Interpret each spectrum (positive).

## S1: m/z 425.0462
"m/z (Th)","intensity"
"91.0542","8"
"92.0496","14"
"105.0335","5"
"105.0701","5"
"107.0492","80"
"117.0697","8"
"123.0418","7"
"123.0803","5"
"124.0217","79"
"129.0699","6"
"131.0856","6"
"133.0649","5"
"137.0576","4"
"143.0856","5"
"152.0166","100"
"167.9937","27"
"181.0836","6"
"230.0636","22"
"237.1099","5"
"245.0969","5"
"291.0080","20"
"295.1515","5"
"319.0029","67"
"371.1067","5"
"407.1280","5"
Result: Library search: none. No confident formula. By mass alone: 143.0856 C11H11+, 131.0856 C10H11+, 129.0699 C10H9+, 117.0697 C9H9+, 92.0496 C6H6N+, 91.0542 C7H7+. Observed at 4.9 min.

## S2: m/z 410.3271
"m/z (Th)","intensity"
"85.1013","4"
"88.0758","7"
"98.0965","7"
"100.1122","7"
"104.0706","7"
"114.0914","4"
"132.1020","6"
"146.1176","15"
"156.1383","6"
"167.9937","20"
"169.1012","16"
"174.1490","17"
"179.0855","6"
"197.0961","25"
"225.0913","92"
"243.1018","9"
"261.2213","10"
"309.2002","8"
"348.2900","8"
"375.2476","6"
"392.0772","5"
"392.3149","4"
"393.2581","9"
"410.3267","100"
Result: Best ion formula, uncertain: C24H44NO4+. Observed at 5.0 min.

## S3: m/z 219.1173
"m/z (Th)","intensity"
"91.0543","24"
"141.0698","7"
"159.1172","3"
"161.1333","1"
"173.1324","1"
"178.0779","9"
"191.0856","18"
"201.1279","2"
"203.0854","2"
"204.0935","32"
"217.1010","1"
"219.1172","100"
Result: Best ion formula, uncertain: C17H15+. Confidence 0.51. Observed at 5.0 min.
Annotated peaks: m/z 219.1172 C17H15+ precursor; m/z 204.0935 C16H12+•; m/z 203.0854 C16H11+; m/z 191.0856 C15H11+; m/z 178.0779 C14H10+•; m/z 141.0698 C11H9+; m/z 91.0543 C7H7+
Ranked candidates for C17H16O [M+H-H2O]+: OCC12CCC(c3ccccc31)c1ccccc12 16%; 2-benzhydrylidenecyclobutan-1-ol, OC1CCC1=C(c1ccccc1)c1ccccc1 4%; OCC1CC2c3ccccc3C1c1ccccc12 3%; something else 77%

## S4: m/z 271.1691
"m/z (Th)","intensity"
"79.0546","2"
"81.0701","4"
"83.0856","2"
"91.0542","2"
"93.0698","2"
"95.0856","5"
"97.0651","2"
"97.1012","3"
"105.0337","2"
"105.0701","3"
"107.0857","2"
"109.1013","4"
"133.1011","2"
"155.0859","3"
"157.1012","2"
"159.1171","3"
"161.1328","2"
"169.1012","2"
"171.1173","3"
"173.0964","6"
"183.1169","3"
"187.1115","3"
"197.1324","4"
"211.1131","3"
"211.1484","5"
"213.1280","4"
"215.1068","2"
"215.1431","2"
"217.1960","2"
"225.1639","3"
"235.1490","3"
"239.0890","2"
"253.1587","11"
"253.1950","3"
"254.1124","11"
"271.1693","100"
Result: The ion is C18H23O2+. A better scan would help confirm this. Confidence 0.90. Observed at 5.0 min.
Annotated peaks: m/z 271.1693 C18H23O2+ precursor; m/z 253.1587 C18H21O+; m/z 235.1490 C18H19+; m/z 225.1639 C17H21+; m/z 215.1431 C15H19O+; m/z 215.1068 C14H15O2+; m/z 213.1280 C15H17O+; m/z 211.1484 C16H19+; m/z 211.1131 C15H15O+; m/z 197.1324 C15H17+; m/z 187.1115 C13H15O+; m/z 183.1169 C14H15+; m/z 173.0964 C12H13O+; m/z 171.1173 C13H15+; m/z 169.1012 C13H13+; m/z 161.1328 C12H17+; m/z 159.1171 C12H15+; m/z 157.1012 C12H13+; m/z 155.0859 C12H11+; m/z 133.1011 C10H13+; m/z 109.1013 C8H13+; m/z 107.0857 C8H11+; m/z 105.0701 C8H9+; m/z 105.0337 C7H5O+; m/z 97.1012 C7H13+; m/z 97.0651 C6H9O+; m/z 95.0856 C7H11+; m/z 93.0698 C7H9+; m/z 91.0542 C7H7+; m/z 83.0856 C6H11+; m/z 81.0701 C6H9+; m/z 79.0546 C6H7+

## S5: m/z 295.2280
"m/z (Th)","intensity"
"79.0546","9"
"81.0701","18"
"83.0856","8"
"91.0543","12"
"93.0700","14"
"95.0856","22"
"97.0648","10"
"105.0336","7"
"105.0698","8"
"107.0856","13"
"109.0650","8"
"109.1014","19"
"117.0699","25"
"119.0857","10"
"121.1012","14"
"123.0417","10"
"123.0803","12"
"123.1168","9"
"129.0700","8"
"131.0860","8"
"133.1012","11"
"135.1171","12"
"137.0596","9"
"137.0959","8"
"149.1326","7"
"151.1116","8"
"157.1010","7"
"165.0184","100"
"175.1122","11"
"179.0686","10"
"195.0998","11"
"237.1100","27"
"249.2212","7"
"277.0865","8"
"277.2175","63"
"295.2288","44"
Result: The ion is C18H31O3+. Confidence 0.98. Observed at 5.1 min.
Annotated peaks: m/z 295.2288 C18H31O3+ precursor; m/z 277.2175 C18H29O2+; m/z 249.2212 C17H29O+; m/z 157.1010 C12H13+; m/z 151.1116 C10H15O+; m/z 149.1326 C11H17+; m/z 137.0959 C9H13O+; m/z 137.0596 C8H9O2+; m/z 135.1171 C10H15+; m/z 133.1012 C10H13+; m/z 131.0860 C10H11+; m/z 129.0700 C10H9+; m/z 123.1168 C9H15+; m/z 121.1012 C9H13+; m/z 119.0857 C9H11+; m/z 117.0699 C9H9+; m/z 109.1014 C8H13+; m/z 109.0650 C7H9O+; m/z 107.0856 C8H11+; m/z 105.0698 C8H9+; m/z 105.0336 C7H5O+; m/z 97.0648 C6H9O+; m/z 95.0856 C7H11+; m/z 93.0700 C7H9+; m/z 91.0543 C7H7+; m/z 83.0856 C6H11+; m/z 81.0701 C6H9+; m/z 79.0546 C6H7+

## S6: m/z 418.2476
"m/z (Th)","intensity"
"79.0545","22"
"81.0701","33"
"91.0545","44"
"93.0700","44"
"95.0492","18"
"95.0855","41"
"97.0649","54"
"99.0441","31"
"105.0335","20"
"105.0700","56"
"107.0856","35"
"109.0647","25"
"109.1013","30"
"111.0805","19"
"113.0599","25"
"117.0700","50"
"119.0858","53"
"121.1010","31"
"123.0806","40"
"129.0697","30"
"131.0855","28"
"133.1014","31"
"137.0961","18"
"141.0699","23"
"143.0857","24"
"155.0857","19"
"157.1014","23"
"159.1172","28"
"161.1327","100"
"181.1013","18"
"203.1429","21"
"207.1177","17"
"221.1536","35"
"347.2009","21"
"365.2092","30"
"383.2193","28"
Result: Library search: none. No confident formula. By mass alone: 161.1327 C12H17+, 159.1172 C12H15+, 157.1014 C12H13+, 155.0857 C12H11+, 143.0857 C11H11+, 141.0699 C11H9+, 133.1014 C10H13+, 131.0855 C10H11+, 129.0697 C10H9+, 121.1010 C9H13+, 119.0858 C9H11+, 117.0700 C9H9+, 109.1013 C8H13+, 107.0856 C8H11+, 105.0700 C8H9+, 95.0855 C7H11+, 93.0700 C7H9+, 91.0545 C7H7+, 81.0701 C6H9+, 79.0545 C6H7+. Possible markers: 91.0545 (benzyl or tropylium). Observed at 4.9 min.

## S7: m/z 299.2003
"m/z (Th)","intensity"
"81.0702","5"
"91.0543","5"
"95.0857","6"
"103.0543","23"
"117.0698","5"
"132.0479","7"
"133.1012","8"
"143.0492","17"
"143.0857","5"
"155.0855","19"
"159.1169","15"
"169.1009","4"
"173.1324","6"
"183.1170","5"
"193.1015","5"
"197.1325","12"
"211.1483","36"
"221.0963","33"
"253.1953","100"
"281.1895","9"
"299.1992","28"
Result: Best ion formula, uncertain: C20H27O2+. Confidence 0.80. Observed at 5.1 min.
Annotated peaks: m/z 299.1992 C20H27O2+ precursor; m/z 281.1895 C20H25O+; m/z 253.1953 C19H25+; m/z 211.1483 C16H19+; m/z 197.1325 C15H17+; m/z 183.1170 C14H15+; m/z 173.1324 C13H17+; m/z 169.1009 C13H13+; m/z 159.1169 C12H15+; m/z 155.0855 C12H11+; m/z 143.0857 C11H11+; m/z 143.0492 C10H7O+; m/z 133.1012 C10H13+; m/z 117.0698 C9H9+; m/z 103.0543 C8H7+; m/z 95.0857 C7H11+; m/z 91.0543 C7H7+; m/z 81.0702 C6H9+

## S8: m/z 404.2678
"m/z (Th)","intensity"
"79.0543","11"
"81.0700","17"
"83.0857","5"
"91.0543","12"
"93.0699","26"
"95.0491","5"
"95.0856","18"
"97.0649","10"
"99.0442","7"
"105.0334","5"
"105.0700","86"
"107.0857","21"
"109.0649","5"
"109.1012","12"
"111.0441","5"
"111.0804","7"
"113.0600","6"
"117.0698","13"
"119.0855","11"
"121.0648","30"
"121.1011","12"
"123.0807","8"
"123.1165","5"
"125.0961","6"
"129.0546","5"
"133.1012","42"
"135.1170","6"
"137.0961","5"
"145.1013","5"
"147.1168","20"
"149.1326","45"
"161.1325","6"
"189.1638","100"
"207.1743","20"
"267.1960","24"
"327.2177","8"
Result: Likely formula C20H34O7 ([M+NH4]+, ion C20H38NO7+). A better scan would help confirm this. Confidence 0.71. Observed at 5.0 min.
Annotated peaks: m/z 327.2177 C18H31O5+; m/z 267.1960 C16H27O3+; m/z 207.1743 C14H23O+; m/z 189.1638 C14H21+; m/z 161.1325 C12H17+; m/z 149.1326 C11H17+; m/z 147.1168 C11H15+; m/z 145.1013 C11H13+; m/z 137.0961 C9H13O+; m/z 135.1170 C10H15+; m/z 133.1012 C10H13+; m/z 129.0546 C6H9O3+; m/z 125.0961 C8H13O+; m/z 123.1165 C9H15+; m/z 121.1011 C9H13+; m/z 121.0648 C8H9O+; m/z 119.0855 C9H11+; m/z 117.0698 C9H9+; m/z 113.0600 C6H9O2+; m/z 111.0804 C7H11O+; m/z 111.0441 C6H7O2+; m/z 109.1012 C8H13+; m/z 109.0649 C7H9O+; m/z 107.0857 C8H11+; m/z 105.0700 C8H9+; m/z 105.0334 C7H5O+; m/z 99.0442 C5H7O2+; m/z 97.0649 C6H9O+; m/z 95.0856 C7H11+; m/z 95.0491 C6H7O+; m/z 93.0699 C7H9+; m/z 91.0543 C7H7+; m/z 83.0857 C6H11+; m/z 81.0700 C6H9+; m/z 79.0543 C6H7+

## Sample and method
Sample origin: Marinobacter
Acquired on: Q Exactive
Preparation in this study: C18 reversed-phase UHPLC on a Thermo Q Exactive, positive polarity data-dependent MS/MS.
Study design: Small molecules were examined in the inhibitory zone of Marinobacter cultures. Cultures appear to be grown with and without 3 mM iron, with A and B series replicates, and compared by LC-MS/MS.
Sample: treatment: iron 3 mM
Data set: Bacterial inhibitory zone exp 20190118
Keywords: bacteria
